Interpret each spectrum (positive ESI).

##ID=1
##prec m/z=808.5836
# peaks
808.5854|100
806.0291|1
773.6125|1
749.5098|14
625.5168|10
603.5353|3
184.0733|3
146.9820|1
Ion formula probably C44H84NNaO8P+. Likely class: Glycerophospholipids. RT = 6.8 min.
Peak assignments: 808.5854 C44H84NNaO8P+ precursor | 749.5098 C41H75NaO8P+ loss of C3H9N | 146.9820 C2H5NaO4P+

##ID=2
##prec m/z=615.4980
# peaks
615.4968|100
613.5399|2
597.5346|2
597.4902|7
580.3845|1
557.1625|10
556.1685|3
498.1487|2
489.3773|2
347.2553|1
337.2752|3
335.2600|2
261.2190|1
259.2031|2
Ion formula probably C39H67O5+. RT = 6.9 min

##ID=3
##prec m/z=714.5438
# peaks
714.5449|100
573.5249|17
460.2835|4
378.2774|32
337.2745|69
Ion formula probably C40H77NO7P+. RT = 6.9 min.
Peak assignments: 714.5449 C40H77NO7P+ precursor | 573.5249 C38H69O3+ | 460.2835 C23H43NO6P+ | 337.2745 C21H37O3+

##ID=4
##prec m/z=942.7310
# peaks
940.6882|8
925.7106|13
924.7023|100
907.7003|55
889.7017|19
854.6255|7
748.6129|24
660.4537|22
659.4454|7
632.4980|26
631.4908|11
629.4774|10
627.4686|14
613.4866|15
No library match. No formula scored well. Mass differences fit NH3 to 925.7106, H2O + NH3 to 907.7003. RT = 7.0 min

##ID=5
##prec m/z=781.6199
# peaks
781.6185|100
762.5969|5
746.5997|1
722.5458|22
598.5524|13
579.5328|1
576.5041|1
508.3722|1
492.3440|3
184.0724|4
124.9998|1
Probably SM 38:1;O2, C43H87N2O6P, as [M+Na]+. RT = 7.0 min.
Peak assignments: 781.6185 C43H87N2NaO6P+ precursor | 722.5458 C40H78NNaO6P+ loss of C3H9N

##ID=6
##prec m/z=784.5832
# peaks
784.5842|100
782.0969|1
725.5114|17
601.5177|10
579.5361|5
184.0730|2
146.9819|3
Ion formula probably C42H84NNaO8P+. Likely class: Glycerophospholipids. RT = 7.1 min.
Peak assignments: 784.5842 C42H84NNaO8P+ precursor | 725.5114 C39H75NaO8P+ loss of C3H9N | 146.9819 C2H5NaO4P+

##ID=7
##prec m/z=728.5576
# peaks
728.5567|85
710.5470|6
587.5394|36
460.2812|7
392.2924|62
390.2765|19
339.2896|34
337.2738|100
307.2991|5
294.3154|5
Tentatively the lipid PE O-36:3 (C41H78NO7P, [M+H]+). RT = 7.2 min.
Peak assignments: 728.5567 C41H79NO7P+ precursor | 710.5470 C41H77NO6P+ loss of H2O | 587.5394 C39H71O3+ | 460.2812 C23H43NO6P+ | 392.2924 C20H43NO4P+ | 390.2765 C20H41NO4P+ | 339.2896 C21H39O3+ | 337.2738 C21H37O3+ | 307.2991 C21H39O+ | 294.3154 C20H40N+

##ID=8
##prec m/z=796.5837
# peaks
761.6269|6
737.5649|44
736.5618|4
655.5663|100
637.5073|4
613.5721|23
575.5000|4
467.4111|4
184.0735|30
Ion formula probably C45H83NO8P+. Likely class: Glycerophospholipids. RT = 7.3 min.
Peak assignments: 736.5618 C43H79NO6P+ loss of C2H4O2 | 655.5663 C43H75O4+ | 467.4111 C29H55O4+ | 184.0735 C5H15NO4P+

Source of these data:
Organism or sample type: Homo sapiens
Material: white subcutaneous adipose tissue
Method: QTOF positive mode
Title: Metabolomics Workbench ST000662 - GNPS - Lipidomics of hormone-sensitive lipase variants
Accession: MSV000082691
